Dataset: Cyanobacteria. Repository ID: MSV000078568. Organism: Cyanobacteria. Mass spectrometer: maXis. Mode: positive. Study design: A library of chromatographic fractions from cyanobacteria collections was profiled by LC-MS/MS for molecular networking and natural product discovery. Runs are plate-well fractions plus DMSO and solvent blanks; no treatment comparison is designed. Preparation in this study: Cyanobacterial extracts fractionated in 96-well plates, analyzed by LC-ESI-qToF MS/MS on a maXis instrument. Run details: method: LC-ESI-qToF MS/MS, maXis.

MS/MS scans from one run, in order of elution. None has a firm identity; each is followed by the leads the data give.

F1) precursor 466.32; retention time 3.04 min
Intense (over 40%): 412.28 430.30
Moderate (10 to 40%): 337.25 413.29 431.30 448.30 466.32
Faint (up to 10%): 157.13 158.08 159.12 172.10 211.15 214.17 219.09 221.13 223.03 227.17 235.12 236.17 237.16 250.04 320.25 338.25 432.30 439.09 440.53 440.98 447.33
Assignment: [M+H]+ of C26H43NO6, probably glycocholic acid, CC(CCC(=O)NCC(=O)O)C1CCC2C3C(O)CC4CC(O)CCC4(C)C3CC(O)C12C. Likely class: Steroids and steroid derivatives. (p = 0.75).
Ranked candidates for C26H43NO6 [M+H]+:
  glycocholic acid, CC(CCC(=O)NCC(=O)O)C1CCC2C3C(O)CC4CC(O)CCC4(C)C3CC(O)C12C (0.75)
  CC(CCC(=O)NCC(=O)O)C1CCC2C3(O)CCC4CC(O)CCC4(C)C3CC(O)C12C (0.09)
  not listed (0.16)

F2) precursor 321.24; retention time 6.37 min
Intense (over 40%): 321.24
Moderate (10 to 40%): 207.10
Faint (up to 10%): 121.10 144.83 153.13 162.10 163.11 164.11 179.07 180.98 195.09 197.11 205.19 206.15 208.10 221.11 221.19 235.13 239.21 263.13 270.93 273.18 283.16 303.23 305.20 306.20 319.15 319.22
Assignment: Tentative composition C20H33O3+. A better scan would help confirm this.

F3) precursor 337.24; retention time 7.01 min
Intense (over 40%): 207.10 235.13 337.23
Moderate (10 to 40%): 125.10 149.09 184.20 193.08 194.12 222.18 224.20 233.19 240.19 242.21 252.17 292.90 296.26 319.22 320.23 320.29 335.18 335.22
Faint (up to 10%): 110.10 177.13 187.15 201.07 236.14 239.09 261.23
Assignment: Tentative composition C20H33O4+. A better scan would help confirm this.

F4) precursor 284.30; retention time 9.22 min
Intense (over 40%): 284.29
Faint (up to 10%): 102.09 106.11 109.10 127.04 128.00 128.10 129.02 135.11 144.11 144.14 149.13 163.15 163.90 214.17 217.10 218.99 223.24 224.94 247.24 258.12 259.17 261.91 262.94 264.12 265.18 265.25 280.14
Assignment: Tentative composition C18H38NO+. A better scan would help confirm this.

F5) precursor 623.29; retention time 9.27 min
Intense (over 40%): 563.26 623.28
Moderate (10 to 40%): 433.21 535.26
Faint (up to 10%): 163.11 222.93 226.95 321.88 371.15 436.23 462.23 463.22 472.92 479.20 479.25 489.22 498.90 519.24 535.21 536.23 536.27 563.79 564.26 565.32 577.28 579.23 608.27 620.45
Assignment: Likely formula C36H38N4O6 ([M+H]+, ion C36H39N4O6+). Likely class: Tetrapyrroles and derivatives. A better scan would help confirm this. (p = 0.84)

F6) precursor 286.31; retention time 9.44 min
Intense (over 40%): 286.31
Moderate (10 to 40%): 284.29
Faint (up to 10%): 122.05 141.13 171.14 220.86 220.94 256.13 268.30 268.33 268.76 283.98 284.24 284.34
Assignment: Ion formula C18H40NO+; adduct and structure open. A better scan would help confirm this.

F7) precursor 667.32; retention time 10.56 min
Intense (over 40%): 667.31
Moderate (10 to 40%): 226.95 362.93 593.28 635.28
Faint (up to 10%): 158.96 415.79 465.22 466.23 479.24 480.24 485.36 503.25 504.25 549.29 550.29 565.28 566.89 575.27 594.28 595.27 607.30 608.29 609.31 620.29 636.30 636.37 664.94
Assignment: Likely formula C38H42N4O7 ([M+H]+, ion C38H43N4O7+). A better scan would help confirm this. (p = 0.80).
Ranked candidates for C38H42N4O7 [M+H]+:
  COC(=O)CCC1=C(C)c2cc3[nH]c(cc4nc(cc5[nH]c(cc1n2)c(C)c5CCC(=O)OC)C(CCC(=O)OC)=C4C)c(C)c3C(C)=O (0.18)
  C=Cc1c2[nH]c(c1C)C=C1N=C(C(=C(O)C(=O)OC)C3=NC(=CC4=NC(=C2)C(C)=C4CC)C(C)=C3C(=O)OC)C(CCC(=O)OCC)C1C (0.04)
  CCC1=C(C)C2=NC1=CC1=C(C)C3=C(O)C(C)(C(=O)OC)C(=C4NC(=CC5=NC(=C2)C(CC(=O)OC)=C5C)C(C)C4CCC(=O)OC)C3=N1 (0.03)
  not listed (0.75)

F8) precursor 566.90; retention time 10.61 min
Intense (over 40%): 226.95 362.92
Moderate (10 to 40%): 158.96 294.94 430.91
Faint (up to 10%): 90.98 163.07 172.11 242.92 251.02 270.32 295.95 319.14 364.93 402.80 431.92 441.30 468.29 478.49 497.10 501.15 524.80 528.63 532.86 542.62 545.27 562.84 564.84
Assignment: Likely inorganic or metal-containing ion. (p = 0.80)

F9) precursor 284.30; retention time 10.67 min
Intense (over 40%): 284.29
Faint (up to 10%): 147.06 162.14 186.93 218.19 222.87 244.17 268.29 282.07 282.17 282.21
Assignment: Tentative composition C18H38NO+. A better scan would help confirm this.

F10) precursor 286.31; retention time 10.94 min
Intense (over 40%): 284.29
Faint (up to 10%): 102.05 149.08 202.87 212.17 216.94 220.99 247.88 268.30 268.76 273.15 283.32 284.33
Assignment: Ion formula C18H40NO+; adduct and structure open. A better scan would help confirm this.

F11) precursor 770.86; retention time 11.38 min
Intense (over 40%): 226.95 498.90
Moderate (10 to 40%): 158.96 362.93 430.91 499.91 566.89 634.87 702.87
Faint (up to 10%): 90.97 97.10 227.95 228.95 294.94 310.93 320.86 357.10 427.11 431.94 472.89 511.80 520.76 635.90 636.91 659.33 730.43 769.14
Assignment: Reads as salt cluster ion (C11H7O18F6Na10+). (p = 0.90)

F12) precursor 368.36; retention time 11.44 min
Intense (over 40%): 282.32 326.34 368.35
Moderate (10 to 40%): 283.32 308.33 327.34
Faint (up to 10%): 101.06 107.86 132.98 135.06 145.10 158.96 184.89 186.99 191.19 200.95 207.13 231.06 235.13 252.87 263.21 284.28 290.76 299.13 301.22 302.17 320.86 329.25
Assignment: Tentative composition C23H46NO2+. A better scan would help confirm this. (p = 0.74)

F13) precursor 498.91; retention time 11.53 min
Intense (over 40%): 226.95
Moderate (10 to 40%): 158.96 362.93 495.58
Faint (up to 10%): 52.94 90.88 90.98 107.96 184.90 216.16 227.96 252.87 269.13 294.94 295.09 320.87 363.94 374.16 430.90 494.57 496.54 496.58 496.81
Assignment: Likely inorganic or metal-containing ion. (p = 0.80)

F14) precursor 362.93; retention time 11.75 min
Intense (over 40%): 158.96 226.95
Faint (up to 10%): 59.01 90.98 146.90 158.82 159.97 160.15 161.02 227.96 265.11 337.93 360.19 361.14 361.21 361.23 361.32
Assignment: Likely inorganic or metal-containing ion. (p = 0.80)

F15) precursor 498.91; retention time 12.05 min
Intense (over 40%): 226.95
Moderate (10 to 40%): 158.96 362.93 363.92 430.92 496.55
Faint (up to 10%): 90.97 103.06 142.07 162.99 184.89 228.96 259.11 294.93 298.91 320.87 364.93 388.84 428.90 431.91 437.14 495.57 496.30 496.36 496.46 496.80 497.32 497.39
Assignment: Likely inorganic or metal-containing ion. (p = 0.80)

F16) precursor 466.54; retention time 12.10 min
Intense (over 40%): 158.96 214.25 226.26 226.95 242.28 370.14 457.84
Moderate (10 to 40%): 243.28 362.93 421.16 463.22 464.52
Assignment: Tentative composition C32H68N+. A better scan would help confirm this.

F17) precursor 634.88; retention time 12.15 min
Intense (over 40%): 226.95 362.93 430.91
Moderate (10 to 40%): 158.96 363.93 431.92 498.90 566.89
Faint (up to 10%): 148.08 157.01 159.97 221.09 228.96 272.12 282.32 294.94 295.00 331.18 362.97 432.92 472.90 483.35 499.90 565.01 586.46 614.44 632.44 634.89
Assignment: Likely inorganic or metal-containing ion. (p = 0.80)

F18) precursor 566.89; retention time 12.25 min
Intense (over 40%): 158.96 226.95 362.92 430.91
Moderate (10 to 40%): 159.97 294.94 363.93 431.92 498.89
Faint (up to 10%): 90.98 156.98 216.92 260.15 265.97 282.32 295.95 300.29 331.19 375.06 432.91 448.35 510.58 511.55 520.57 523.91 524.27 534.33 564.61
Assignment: Likely inorganic or metal-containing ion. (p = 0.80)

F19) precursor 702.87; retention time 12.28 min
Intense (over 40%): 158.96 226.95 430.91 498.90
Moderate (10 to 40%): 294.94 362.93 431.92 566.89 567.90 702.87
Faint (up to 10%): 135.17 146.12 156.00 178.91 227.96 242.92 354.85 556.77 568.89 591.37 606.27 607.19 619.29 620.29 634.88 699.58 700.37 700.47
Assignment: Reads as salt cluster ion (C10H6O16F6Na9+). (p = 0.91)
